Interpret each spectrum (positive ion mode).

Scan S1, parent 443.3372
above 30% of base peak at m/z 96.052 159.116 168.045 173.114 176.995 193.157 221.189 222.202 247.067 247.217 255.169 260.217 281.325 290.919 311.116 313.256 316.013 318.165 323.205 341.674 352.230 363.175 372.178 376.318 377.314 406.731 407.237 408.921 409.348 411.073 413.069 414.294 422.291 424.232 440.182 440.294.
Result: Ion formula probably C23H48NaO6+. This ion alone may not settle the call. It comes off at 7.2 min.

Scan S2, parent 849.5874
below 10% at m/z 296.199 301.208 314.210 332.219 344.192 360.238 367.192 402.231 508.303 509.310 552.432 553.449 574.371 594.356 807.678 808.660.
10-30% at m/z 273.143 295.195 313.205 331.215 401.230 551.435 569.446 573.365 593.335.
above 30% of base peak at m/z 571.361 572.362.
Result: Ion formula probably C54H80NaO6+. What was isolated is the M+2 isotope of that ion. Estimated probability 0.53. It comes off at 8.8 min.

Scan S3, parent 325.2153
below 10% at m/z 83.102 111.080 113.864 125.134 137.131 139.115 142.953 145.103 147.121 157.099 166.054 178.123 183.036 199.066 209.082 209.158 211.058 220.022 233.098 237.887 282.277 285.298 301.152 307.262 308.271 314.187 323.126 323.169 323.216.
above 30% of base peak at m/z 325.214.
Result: Composition C20H30NaO2+; not identified further. This ion alone may not settle the call. It comes off at 7.4 min.

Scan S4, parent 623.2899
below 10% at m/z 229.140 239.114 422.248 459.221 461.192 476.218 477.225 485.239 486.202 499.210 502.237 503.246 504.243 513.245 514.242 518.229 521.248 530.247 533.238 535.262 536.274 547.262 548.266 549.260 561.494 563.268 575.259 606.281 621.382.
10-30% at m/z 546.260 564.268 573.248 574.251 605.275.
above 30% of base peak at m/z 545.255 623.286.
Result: Ion C36H39N4O6+, likely [M+H]+ of C36H38N4O6; structure open. Class: Tetrapyrroles and derivatives. This scan alone may not settle the call. Estimated probability 0.85. It comes off at 9.3 min.
Peaks: 623.286 precursor; 605.275 C36H37N4O5+ loss of H2O; 573.248 C35H33N4O4+ loss of CH6O2; 563.268 C34H35N4O4+ loss of C2H4O2; 545.255 C34H33N4O3+ loss of C2H6O3; 535.262 C34H35N2O4+ loss of C2H4N2O2; 530.247 C34H32N3O3+ loss of C2H7NO3; 521.248 C33H33N2O4+ loss of C3H6N2O2; 514.242 C35H32NO3+ loss of CH7N3O3; 513.245 C30H33N4O4+ loss of C6H6O2; 499.210 C31H31O6+ loss of C5H8N4; 239.114 C10H15N4O3+

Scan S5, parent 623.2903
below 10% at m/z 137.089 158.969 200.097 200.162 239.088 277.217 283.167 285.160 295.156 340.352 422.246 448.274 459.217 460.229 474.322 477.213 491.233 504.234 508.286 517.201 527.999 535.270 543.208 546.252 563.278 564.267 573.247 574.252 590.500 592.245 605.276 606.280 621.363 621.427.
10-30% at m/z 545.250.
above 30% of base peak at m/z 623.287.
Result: Ion C36H39N4O6+, likely [M+H]+ of C36H38N4O6; structure open. This scan alone may not settle the call. Estimated probability 0.75. It comes off at 9.3 min.
Peaks: 623.287 precursor; 605.276 C36H37N4O5+ loss of H2O; 592.245 C35H34N3O6+ loss of CH5N; 573.247 C35H33N4O4+ loss of CH6O2; 545.250 C34H33N4O3+ loss of C2H6O3; 543.208 C33H27N4O4+ loss of C3H12O2; 535.270 C33H35N4O3+ loss of C3H4O3; 517.201 C34H29O5+ loss of C2H10N4O; 508.286 C34H38NO3+ loss of C2HN3O3; 460.229 C32H30NO2+ loss of C4H9N3O4; 448.274 C31H34N3+ loss of C5H5NO6; 285.160 C17H21N2O2+; 277.217 C18H29O2+; 239.088 C12H15O5+

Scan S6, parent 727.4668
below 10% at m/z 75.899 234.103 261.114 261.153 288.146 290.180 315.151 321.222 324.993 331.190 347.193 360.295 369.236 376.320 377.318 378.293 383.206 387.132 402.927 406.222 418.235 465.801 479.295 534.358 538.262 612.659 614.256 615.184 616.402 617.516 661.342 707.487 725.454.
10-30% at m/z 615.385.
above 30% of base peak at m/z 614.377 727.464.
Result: Ion formula probably C38H64N4NaO8+. This scan alone may not settle the call. Estimated probability 0.58. It comes off at 7.1 min.
Peaks: 727.464 precursor; 360.295 C20H39N3NaO+; 290.180 C14H25N3NaO2+

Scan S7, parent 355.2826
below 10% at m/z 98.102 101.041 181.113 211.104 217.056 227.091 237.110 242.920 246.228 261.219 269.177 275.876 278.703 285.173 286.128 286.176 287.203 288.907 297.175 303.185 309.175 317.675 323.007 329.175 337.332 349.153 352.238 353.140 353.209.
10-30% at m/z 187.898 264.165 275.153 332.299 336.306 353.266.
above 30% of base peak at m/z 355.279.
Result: Ion formula probably C19H40NaO4+. This ion alone may not settle the call. It comes off at 7.3 min.

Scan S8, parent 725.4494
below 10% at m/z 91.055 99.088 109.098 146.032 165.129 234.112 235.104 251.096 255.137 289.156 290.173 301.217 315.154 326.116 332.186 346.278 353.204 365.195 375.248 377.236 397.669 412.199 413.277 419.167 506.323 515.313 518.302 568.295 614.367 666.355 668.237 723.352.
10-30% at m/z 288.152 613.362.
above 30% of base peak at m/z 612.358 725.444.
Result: Ion C38H62N4NaO8+, likely [M+Na]+ of C38H62N4O8; structure open. This scan alone may not settle the call. Estimated probability 0.77. It comes off at 6.3 min.
Peaks: 725.444 precursor; 568.295 C29H43N3NaO7+ loss of C9H19NO; 518.302 C29H41N3NaO4+; 165.129 C11H17O+; 146.032 C5H5N3NaO+; 91.055 C7H7+

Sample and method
Organism or sample type: Cyanobacteria
MS platform: maXis
Preparation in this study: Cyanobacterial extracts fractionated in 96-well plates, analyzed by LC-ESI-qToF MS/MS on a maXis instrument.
Study design: A library of chromatographic fractions from cyanobacteria collections was profiled by LC-MS/MS for molecular networking and natural product discovery. Runs are plate-well fractions plus DMSO and solvent blanks; no treatment comparison is designed.
Sample metadata: method: LC-ESI-qToF MS/MS, maXis
Study: Cyanobacteria
